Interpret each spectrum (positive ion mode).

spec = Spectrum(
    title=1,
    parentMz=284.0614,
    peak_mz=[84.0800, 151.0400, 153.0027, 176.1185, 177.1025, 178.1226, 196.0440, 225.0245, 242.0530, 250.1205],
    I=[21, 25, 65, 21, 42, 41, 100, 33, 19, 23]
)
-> Ion C9H18NO5S2+, likely [M+H]+ of C9H17NO5S2; structure open. Likely class: Carboxylic acids and derivatives. (p = 0.78). Elutes at 52 s.
Peak assignments: 225.0245 C7H13O4S2+ | 196.0440 C6H14NO2S2+ | 153.0027 C4H9O2S2+ | 151.0400 C5H11O3S+ | 84.0800 C5H10N+
Ranked candidates for C9H17NO5S2 [M+H]+: 2-acetamido-3-(2-ethylsulfonylethylsulfanyl)propanoic acid, CCS(=O)(=O)CCSCC(NC(C)=O)C(=O)O (0.10) | CC(=O)NC(CSCCCS(C)(=O)=O)C(=O)O (in silico) (0.06) | not listed (0.84)

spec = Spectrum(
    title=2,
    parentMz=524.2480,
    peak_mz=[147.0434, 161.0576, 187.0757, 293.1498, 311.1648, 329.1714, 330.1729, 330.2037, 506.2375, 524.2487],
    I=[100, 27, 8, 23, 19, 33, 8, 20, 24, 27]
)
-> Best ion formula, uncertain: C26H38NO10+. (p = 0.55). Elutes at 185 s.
Peak assignments: 524.2487 C26H38NO10+ (precursor) | 506.2375 C26H36NO9+ | 330.2037 C20H28NO3+ | 329.1714 C20H25O4+ | 161.0576 C10H9O2+ | 147.0434 C9H7O2+

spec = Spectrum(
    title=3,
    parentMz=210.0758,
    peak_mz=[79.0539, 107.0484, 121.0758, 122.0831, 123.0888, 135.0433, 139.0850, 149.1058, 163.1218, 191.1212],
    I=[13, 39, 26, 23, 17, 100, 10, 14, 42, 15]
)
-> Best ion formula, uncertain: C10H12NO4+. The call may need more than this one scan. (p = 0.80). Elutes at 188 s.
Peak assignments: 135.0433 C8H7O2+ | 107.0484 C7H7O+ | 79.0539 C6H7+

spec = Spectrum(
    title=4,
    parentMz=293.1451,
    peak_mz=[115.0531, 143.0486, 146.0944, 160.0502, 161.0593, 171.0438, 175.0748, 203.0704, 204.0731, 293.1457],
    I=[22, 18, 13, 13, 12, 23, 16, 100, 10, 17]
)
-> Ion C13H22N2NaO4+, likely [M+Na]+ of C13H22N2O4; structure open. Likely class: Carboxylic acids and derivatives. This scan alone may not settle the call. (p = 0.86). Elutes at 204 s.
Peak assignments: 293.1457 C13H22N2NaO4+ (precursor) | 175.0748 C11H11O2+ | 161.0593 C10H9O2+ | 146.0944 C10H12N+ | 143.0486 C10H7O+ | 115.0531 C9H7+

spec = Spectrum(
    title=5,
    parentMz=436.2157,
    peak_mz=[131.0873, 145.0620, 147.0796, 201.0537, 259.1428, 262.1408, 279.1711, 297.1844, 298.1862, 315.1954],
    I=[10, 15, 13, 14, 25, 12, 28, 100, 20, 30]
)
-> No confident match or formula. Elutes at 225 s.

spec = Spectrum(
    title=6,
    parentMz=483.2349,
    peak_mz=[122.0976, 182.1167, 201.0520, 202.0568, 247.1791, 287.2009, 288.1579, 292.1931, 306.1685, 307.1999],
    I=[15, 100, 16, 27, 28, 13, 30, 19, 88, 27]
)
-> Neutral losses: C6H8O6 to 307.1999. Elutes at 235 s.

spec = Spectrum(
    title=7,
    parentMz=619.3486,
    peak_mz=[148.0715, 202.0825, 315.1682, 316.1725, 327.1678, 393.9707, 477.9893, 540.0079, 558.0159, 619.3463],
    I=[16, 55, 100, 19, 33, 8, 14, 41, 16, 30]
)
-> Tentatively Stercobilinogen, CCC1C(=O)NC(Cc2[nH]c(Cc3[nH]c(CC4NC(=O)C(C)C4CC)c(C)c3CCC(=O)O)c(CCC(=O)O)c2C)C1C (C33H48N4O6, [M+Na]+). This scan alone may not settle the call. (p = 0.61). Elutes at 320 s.
Ranked candidates for C33H48N4O6 [M+Na]+: Stercobilinogen, CCC1C(=O)NC(Cc2[nH]c(Cc3[nH]c(CC4NC(=O)C(C)C4CC)c(C)c3CCC(=O)O)c(CCC(=O)O)c2C)C1C (0.61) | not listed (0.39)

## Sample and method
Source: Homo sapiens
Instrument: maXis
Study design: Human urine from 10 individuals was aliquoted in biological triplicates and stored under five different conditions. The study compares how storage method affects the urine metabolome.
Treatment: flash freeze
Material: urine
Project: Urine Storage Study 5.16.22
Tags: Human, Urine, Metabolomics, Storage Study
